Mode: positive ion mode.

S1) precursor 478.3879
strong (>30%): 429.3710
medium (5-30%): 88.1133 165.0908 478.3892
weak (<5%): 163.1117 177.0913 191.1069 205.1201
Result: Tentative composition C29H52NO4+. Elutes at 376 s.

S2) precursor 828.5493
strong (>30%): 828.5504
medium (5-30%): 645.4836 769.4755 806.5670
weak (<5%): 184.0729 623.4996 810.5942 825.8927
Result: Tentative composition C46H80NNaO8P+. Likely class: Glycerophospholipids. (p = 0.85). Elutes at 364 s.
Assigned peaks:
- 769.4755 C43H71NaO8P+ loss of C3H9N
- 828.5504 C46H80NNaO8P+ precursor

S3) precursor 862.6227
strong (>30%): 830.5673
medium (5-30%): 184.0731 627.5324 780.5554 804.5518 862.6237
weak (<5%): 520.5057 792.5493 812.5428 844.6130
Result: Composition C46H88NO13+; not identified further. A better scan would help confirm this. Elutes at 357 s.

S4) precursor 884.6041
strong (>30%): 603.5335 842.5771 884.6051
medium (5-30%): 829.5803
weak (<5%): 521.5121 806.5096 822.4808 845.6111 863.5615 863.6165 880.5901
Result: Tentatively the lipid Hex2Cer 34:1;O2 (C46H87NO13, [M+Na]+). This ion alone may not settle the call. (p = 0.62). Elutes at 351 s.

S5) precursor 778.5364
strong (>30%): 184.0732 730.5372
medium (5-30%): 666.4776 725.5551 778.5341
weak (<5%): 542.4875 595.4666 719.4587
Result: Tentative composition C44H77NO8P+. Elutes at 356 s.

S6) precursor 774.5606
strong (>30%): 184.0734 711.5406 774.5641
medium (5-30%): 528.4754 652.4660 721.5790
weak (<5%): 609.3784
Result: Tentative composition C42H81NO9P+. A better scan would help confirm this. Elutes at 339 s.

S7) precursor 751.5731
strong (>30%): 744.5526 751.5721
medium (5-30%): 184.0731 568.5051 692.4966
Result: Composition C41H81N2NaO6P+; not identified further. Elutes at 369 s.

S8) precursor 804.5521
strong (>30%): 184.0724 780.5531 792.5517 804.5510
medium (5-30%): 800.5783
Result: Tentative composition C46H79NO8P+. Elutes at 356 s.

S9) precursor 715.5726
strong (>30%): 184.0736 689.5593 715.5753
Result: Probably SM 35:2;O2, C40H79N2O6P, as [M+H]+. (p = 0.86). Elutes at 348 s.
Assigned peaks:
- 184.0736 C5H15NO4P+
- 689.5593 C38H78N2O6P+ loss of C2H2
- 715.5753 C40H80N2O6P+ precursor

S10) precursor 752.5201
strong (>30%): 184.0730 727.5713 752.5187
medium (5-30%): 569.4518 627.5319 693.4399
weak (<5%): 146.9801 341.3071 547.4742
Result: Tentative composition C42H75NO8P+. This spectrum alone may not be enough to confirm it. Elutes at 349 s.

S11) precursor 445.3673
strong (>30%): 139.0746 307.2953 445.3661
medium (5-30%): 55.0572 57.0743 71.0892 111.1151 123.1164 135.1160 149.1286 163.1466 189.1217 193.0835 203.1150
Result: Composition C29H49O3+; not identified further. A better scan would help confirm this. Elutes at 355 s.

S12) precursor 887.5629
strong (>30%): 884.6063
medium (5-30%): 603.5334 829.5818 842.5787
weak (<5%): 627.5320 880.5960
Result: Composition C47H84O13P+; not identified further. This ion alone may not settle the call. Much of the strong signal is not assigned to this ion. Elutes at 351 s.

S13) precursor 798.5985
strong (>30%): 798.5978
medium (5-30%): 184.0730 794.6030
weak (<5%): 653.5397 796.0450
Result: Tentative composition C45H85NO8P+. Elutes at 415 s.
Assigned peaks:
- 184.0730 C5H15NO4P+
- 798.5978 C45H85NO8P+ precursor

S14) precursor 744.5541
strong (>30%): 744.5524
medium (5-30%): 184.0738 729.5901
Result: C41H79NO8P+; most likely C41H78NO8P as [M+H]+. No structure assigned. Likely class: Glycerophospholipids. (p = 0.81). Elutes at 368 s.
Assigned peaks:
- 184.0738 C5H15NO4P+
- 744.5524 C41H79NO8P+ precursor

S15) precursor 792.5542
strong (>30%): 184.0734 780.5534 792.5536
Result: C45H79NO8P+; most likely C45H78NO8P as [M+H]+. No structure assigned. A better scan would help confirm this. (p = 0.73). Elutes at 356 s.
Assigned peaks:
- 184.0734 C5H15NO4P+
- 792.5536 C45H79NO8P+ precursor

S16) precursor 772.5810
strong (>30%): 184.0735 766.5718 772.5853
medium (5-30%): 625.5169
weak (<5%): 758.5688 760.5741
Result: Tentative composition C43H83NO8P+. A better scan would help confirm this. Elutes at 397 s.

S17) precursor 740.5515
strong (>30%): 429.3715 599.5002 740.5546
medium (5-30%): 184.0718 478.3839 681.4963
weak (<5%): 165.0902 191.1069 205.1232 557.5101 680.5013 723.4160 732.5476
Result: Tentative composition C42H79NO7P+. A better scan would help confirm this. (p = 0.69). Elutes at 376 s.
Assigned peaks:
- 165.0902 C10H13O2+
- 184.0718 C9H12O4+•
- 429.3715 C29H49O2+
- 599.5002 C39H67O4+
- 740.5546 C42H79NO7P+ precursor

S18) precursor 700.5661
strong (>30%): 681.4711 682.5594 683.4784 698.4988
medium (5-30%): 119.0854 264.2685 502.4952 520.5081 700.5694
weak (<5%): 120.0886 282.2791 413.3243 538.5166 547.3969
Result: Composition C40H78NO8+; not identified further. Much of the strong signal is not assigned to this ion. Elutes at 371 s.

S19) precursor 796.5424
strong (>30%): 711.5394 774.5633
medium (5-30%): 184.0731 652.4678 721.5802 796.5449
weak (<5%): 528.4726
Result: Tentative composition C42H80NNaO9P+. This ion alone may not settle the call. Much of the strong signal is not assigned to this ion. Elutes at 339 s.

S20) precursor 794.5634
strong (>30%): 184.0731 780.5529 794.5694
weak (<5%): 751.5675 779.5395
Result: Tentative composition C45H81NO8P+. (p = 0.51). Elutes at 369 s.
Assigned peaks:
- 184.0731 C5H15NO4P+
- 780.5529 C44H79NO8P+ loss of CH2
- 794.5694 C45H81NO8P+ precursor

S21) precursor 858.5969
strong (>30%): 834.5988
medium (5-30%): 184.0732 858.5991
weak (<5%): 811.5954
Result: Tentative composition C50H85NO8P+. Elutes at 393 s.

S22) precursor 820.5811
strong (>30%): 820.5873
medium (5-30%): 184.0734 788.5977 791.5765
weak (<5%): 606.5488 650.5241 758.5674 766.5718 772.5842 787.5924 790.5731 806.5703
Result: Tentative composition C47H83NO8P+. (p = 0.72). Elutes at 398 s.
Assigned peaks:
- 184.0734 C5H15NO4P+
- 791.5765 C46H82NO7P+•
- 820.5873 C47H83NO8P+ precursor

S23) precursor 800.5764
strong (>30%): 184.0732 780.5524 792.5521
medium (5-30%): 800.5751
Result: Tentative composition C44H83NO9P+. Elutes at 356 s.

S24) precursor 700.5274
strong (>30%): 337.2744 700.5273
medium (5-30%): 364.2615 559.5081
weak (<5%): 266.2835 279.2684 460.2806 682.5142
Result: Tentatively the lipid PE O-34:3 (C39H74NO7P, [M+H]+). (p = 0.58). Elutes at 408 s.
Assigned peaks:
- 337.2744 C21H37O3+
- 460.2806 C23H43NO6P+
- 559.5081 C37H67O3+
- 700.5273 C39H75NO7P+ precursor

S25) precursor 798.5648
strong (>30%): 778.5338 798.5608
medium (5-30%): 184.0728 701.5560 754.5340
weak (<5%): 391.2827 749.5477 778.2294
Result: Tentative composition C44H81NO9P+. Elutes at 338 s.

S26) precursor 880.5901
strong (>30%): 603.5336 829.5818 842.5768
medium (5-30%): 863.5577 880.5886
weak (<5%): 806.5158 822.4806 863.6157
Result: Tentative composition C45H87NO13P+. (p = 0.51). Elutes at 351 s.
Assigned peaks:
- 603.5336 C39H71O4+
- 842.5768 C42H85NO13P+ loss of C3H2
- 880.5886 C45H87NO13P+ precursor

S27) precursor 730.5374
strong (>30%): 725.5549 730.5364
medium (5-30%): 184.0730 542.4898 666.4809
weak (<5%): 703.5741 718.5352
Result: Tentative composition C40H77NO8P+. Elutes at 355 s.

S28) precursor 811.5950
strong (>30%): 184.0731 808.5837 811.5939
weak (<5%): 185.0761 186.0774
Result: Tentative composition C45H84N2O8P+. A better scan would help confirm this. Elutes at 392 s.

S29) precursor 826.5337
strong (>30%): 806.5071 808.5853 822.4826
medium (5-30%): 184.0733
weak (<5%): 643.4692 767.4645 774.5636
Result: Composition C46H78NNaO8P+; not identified further. Much of the strong signal is not assigned to this ion. Elutes at 340 s.

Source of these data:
Sample origin: Homo sapiens
Material: plasma
Project: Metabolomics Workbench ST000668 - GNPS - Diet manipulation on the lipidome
